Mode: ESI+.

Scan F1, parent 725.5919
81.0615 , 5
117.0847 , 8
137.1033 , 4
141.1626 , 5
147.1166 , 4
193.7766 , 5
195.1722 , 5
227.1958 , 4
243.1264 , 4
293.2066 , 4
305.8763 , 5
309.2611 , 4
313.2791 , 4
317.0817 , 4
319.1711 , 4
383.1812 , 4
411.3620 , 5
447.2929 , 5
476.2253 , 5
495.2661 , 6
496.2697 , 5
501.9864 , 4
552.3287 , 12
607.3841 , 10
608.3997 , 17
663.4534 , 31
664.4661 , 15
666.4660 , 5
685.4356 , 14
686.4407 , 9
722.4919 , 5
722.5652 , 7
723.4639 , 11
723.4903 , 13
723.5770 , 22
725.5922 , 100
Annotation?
By mass alone: 147.1166 C11H15+, 141.1626 C10H21+. RT 6.8 min.

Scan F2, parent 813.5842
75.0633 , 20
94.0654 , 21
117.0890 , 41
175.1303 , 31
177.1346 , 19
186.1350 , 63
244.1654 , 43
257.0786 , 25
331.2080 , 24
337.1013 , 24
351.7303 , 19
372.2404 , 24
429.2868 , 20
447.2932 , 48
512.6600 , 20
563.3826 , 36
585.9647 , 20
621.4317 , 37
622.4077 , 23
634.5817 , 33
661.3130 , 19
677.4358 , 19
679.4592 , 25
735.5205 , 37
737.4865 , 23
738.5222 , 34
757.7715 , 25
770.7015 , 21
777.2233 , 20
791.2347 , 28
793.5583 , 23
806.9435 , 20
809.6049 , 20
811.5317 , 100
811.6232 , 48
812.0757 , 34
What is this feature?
Tentative composition C47H83NaO7P+. This ion alone may not settle the call. RT 6.4 min.

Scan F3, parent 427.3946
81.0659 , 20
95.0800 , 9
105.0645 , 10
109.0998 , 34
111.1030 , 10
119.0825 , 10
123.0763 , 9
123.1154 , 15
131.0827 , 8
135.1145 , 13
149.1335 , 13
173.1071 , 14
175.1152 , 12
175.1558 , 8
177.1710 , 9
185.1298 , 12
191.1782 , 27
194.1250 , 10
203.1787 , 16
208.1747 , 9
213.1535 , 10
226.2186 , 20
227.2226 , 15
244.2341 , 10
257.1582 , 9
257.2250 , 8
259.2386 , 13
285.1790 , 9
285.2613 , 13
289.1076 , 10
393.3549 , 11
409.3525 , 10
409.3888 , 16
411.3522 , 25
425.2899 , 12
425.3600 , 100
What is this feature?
Composition C30H51O+; not identified further. A better scan would help confirm this. RT 6.2 min.

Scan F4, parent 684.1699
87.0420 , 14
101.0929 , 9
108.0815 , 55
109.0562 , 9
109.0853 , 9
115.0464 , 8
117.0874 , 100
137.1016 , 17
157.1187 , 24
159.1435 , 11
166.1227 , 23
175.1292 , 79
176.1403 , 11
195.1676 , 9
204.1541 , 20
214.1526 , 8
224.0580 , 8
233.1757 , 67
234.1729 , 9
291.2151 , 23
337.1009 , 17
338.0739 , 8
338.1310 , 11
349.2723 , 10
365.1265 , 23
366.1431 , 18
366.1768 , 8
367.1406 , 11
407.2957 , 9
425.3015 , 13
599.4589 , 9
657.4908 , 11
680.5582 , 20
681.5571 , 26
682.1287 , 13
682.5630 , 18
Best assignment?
By mass alone: 108.0815 C7H10N+, 87.0420 C4H7O2+. RT 6.8 min.

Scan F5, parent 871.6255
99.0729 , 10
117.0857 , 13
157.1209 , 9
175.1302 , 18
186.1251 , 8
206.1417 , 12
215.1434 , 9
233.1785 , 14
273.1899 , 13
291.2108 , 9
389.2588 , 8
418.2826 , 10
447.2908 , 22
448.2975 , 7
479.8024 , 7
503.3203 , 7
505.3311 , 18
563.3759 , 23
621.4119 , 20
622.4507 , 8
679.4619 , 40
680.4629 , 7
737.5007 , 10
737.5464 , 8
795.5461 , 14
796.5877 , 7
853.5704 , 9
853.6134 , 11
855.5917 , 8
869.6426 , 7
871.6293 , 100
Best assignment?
Losses from the precursor: H2O to 853.6134, C2H5NO2 to 796.5877. RT 6.8 min.

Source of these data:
Organism or sample type: Homo sapiens
Acquired on: maXis
Study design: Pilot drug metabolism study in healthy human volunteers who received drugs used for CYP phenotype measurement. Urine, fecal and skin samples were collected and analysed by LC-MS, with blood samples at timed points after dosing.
Material: skin
Clinical group: healthy
Data set: DrugMetabolism
Keywords: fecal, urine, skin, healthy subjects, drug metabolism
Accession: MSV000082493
